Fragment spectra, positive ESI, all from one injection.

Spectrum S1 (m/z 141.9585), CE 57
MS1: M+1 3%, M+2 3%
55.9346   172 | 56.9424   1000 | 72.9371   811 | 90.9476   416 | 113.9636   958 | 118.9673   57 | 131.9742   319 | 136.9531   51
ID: Likely inorganic or metal-containing ion. (p = 0.80). Observed at 5.4 min.

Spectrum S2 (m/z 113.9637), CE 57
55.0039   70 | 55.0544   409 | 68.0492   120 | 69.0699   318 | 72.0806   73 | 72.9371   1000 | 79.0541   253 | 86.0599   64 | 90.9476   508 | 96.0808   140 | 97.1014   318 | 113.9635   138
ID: Probably not a sample metabolite as such: iron adduct ion, FeC2H4NO+. (p = 0.97) The spectrum may be mixed. Observed at 5.3 min.

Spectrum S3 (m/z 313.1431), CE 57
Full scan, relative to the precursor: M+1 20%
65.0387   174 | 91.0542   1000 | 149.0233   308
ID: Likely Benzyl butyl phthalate, CCCCOC(=O)c1ccccc1C(=O)OCc1ccccc1 or a close isomer (C19H20O4, [M+H]+). (p = 0.84). Observed at 5.3 min.
Ranked candidates for C19H20O4 [M+H]+: Benzyl butyl phthalate, CCCCOC(=O)c1ccccc1C(=O)OCc1ccccc1, p=0.84 | none of these, p=0.16

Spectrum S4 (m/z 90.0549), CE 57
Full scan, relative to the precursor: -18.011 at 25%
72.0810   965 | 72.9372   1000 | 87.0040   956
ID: Best ion formula, uncertain: C3H8NO2+. Some main peaks are unassigned, so the spectrum may be mixed. Observed at 5.4 min.

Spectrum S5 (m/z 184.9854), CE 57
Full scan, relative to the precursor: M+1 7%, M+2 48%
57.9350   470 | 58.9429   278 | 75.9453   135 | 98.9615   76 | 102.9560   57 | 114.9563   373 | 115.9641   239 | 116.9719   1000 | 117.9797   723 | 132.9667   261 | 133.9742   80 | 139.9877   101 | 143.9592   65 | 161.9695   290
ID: Likely inorganic or metal-containing ion. (p = 0.80). Observed at 5.3 min.

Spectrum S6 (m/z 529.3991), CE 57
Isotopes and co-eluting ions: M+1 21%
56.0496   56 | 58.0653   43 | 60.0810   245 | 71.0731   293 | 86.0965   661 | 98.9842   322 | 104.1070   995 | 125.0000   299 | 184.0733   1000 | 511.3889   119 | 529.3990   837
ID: Precursor loses H2O to 511.3889. By mass alone: 104.1070 C5H14NO+, 86.0965 C5H12N+, 60.0810 C3H10N+, 56.0496 C3H6N+. Possible markers: 104.1070 (choline). Observed at 5.3 min.

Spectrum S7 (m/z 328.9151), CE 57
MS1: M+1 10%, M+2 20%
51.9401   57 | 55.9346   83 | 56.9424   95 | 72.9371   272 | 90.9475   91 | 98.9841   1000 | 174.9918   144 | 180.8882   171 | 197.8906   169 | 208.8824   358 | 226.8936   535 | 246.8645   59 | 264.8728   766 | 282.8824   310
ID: Likely inorganic or metal-containing ion. (p = 0.80). Observed at 5.3 min.

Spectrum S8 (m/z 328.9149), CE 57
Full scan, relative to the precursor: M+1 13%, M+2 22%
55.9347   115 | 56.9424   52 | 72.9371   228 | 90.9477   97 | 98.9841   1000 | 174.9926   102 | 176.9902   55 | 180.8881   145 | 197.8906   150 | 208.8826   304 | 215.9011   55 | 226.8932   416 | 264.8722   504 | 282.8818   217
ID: Likely inorganic or metal-containing ion. (p = 0.80). Observed at 5.4 min.

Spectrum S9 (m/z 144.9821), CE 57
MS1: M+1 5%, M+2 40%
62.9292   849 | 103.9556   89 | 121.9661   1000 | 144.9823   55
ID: Likely inorganic or metal-containing ion. (p = 0.80). Observed at 5.3 min.

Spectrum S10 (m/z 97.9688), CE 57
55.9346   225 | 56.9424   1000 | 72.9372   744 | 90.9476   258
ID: Likely inorganic or metal-containing ion. (p = 0.80). Observed at 5.3 min.

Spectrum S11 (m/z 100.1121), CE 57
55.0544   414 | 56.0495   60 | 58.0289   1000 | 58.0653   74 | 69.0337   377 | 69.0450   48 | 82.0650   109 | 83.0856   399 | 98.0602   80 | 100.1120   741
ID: Precursor loses NH3 to 83.0856, C2H7N to 55.0544. The ion is C6H14N+. This scan alone may not settle the call. The spectrum may be mixed. Observed at 5.3 min.

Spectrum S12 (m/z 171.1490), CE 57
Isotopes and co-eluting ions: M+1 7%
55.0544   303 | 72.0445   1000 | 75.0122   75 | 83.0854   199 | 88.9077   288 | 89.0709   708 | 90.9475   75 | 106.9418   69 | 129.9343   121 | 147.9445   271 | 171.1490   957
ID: [M+H]+ of C9H18N2O, probably 3-Cyclohexyl-1,1-dimethylurea, CN(C)C(=O)NC1CCCCC1. (p = 0.71). Observed at 5.2 min.
Ranked candidates for C9H18N2O [M+H]+: 3-Cyclohexyl-1,1-dimethylurea, CN(C)C(=O)NC1CCCCC1, p=0.71 | none of these, p=0.29

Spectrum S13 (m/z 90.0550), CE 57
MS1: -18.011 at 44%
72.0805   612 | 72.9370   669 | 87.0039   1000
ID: Best ion formula, uncertain: C3H8NO2+. Some main peaks are unassigned, so the spectrum may be mixed. Observed at 5.3 min.

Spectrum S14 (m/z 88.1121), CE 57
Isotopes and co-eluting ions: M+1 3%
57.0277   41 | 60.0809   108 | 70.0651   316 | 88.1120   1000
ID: Precursor loses C2H4 to 60.0809. The ion is C5H14N+. This scan alone may not settle the call. Observed at 5.3 min.

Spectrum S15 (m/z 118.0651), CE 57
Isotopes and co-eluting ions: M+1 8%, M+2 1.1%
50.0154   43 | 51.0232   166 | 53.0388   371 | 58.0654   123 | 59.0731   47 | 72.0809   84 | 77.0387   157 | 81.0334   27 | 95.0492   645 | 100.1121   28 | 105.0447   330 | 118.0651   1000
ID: The ion is C8H8N+. Observed at 5.3 min.

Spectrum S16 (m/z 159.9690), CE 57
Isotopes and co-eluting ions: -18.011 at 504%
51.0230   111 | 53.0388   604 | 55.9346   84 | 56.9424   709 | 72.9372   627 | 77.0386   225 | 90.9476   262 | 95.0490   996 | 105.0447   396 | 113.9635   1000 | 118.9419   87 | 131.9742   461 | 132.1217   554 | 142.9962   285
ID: Probably not a sample metabolite as such: iron adduct ion, FeC3H6NO3+. (p = 0.97). Observed at 5.3 min.

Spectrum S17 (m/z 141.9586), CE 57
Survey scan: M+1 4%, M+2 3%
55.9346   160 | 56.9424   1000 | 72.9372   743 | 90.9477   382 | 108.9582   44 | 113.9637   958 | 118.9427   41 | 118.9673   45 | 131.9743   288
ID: Likely inorganic or metal-containing ion. (p = 0.80). Observed at 5.3 min.

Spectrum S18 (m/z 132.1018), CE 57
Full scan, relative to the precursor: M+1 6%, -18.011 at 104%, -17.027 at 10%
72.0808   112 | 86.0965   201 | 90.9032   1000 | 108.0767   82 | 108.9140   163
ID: Precursor loses CH2O2 to 86.0965, C2H4O2 to 72.0808. Fragments: 86.0965 C5H12N+, 72.0808 C4H10N+. Ion C6H14NO2+, likely [M+H]+ of C6H13NO2; structure open. Some main peaks are unassigned, so the spectrum may be mixed. Observed at 5.4 min.

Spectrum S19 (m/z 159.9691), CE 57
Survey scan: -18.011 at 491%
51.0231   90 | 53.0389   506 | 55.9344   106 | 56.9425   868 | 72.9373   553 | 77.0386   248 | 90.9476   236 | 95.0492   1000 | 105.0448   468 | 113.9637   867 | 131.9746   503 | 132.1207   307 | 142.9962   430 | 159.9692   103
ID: Probably not a sample metabolite as such: iron adduct ion, FeC3H6NO3+. (p = 0.97). Observed at 5.3 min.

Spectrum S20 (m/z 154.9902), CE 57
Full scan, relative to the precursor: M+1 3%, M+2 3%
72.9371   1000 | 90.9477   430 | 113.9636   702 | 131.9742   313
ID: Likely inorganic or metal-containing ion. (p = 0.80). Observed at 5.3 min.

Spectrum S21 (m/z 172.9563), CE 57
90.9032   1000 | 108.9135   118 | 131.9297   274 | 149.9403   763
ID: Likely inorganic or metal-containing ion. (p = 0.80). Observed at 5.3 min.

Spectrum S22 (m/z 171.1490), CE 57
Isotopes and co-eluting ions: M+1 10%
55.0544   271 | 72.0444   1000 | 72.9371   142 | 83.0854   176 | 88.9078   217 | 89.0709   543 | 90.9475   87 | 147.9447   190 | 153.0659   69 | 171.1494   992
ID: Main product ions: 89.0709 C3H9N2O+, 72.0444 C3H6NO+. [M+H]+ of C9H18N2O, probably 3-Cyclohexyl-1,1-dimethylurea, CN(C)C(=O)NC1CCCCC1. (p = 0.71). Observed at 5.3 min.
Ranked candidates for C9H18N2O [M+H]+: 3-Cyclohexyl-1,1-dimethylurea, CN(C)C(=O)NC1CCCCC1, p=0.71 | none of these, p=0.29

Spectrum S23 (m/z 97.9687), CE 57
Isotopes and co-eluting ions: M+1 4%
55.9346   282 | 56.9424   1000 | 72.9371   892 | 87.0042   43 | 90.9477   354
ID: Likely inorganic or metal-containing ion. (p = 0.80). Observed at 5.4 min.

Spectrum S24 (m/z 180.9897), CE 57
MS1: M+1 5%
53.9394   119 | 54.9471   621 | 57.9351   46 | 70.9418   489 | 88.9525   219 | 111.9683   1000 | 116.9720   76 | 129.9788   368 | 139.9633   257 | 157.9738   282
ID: Likely inorganic or metal-containing ion. (p = 0.80). Observed at 5.3 min.

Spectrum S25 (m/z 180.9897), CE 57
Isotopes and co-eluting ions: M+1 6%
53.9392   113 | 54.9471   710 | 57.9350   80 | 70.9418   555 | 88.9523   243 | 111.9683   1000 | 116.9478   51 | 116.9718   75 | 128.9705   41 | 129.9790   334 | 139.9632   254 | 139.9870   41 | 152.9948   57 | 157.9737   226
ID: Likely inorganic or metal-containing ion. (p = 0.80). Observed at 5.3 min.

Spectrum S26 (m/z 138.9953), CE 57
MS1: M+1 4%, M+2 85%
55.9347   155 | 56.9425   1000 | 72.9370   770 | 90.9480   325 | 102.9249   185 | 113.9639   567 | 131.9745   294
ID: Likely inorganic or metal-containing ion. (p = 0.80). Observed at 5.3 min.

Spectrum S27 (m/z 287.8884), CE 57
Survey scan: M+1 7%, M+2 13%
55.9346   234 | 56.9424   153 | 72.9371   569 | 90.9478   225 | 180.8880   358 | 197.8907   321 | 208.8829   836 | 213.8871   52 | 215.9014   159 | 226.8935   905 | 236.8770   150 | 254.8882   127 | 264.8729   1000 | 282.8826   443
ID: Likely inorganic or metal-containing ion. (p = 0.80). Observed at 5.3 min.

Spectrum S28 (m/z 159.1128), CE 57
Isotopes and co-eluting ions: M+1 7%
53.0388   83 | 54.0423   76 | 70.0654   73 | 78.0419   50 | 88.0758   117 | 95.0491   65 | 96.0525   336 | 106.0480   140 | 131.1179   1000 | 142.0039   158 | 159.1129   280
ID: Precursor loses CO to 131.1179. Fragments: 131.1179 C6H15N2O+, 88.0758 C4H10NO+, 70.0654 C4H8N+, 53.0388 C4H5+. [M+H]+ of C7H14N2O2, probably 4-(2-hydroxyethyl)piperazine-1-carbaldehyde, O=CN1CCN(CCO)CC1. Likely class: Diazinanes. (p = 0.72). Observed at 5.3 min.
Ranked candidates for C7H14N2O2 [M+H]+: 4-(2-hydroxyethyl)piperazine-1-carbaldehyde, O=CN1CCN(CCO)CC1, p=0.72 | 1-(2-hydroxyethyl)-3-methylpiperazin-2-one, CC1NCCN(CCO)C1=O, p=0.06 | none of these, p=0.22

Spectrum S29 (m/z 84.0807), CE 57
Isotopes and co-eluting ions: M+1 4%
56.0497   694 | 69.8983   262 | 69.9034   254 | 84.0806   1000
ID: Precursor loses C2H4 to 56.0497. Ion C5H10N+, likely [M+H]+ of C5H9N; structure open. (p = 0.77). Observed at 5.3 min.
Ranked candidates for C5H9N [M+H]+: Pentanenitrile, CCCCC#N, p=0.17 | none of these, p=0.83

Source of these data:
MS platform: Thermo Q Exactive HF hybrid Orbitrap
Sample: run type: blank
Dataset: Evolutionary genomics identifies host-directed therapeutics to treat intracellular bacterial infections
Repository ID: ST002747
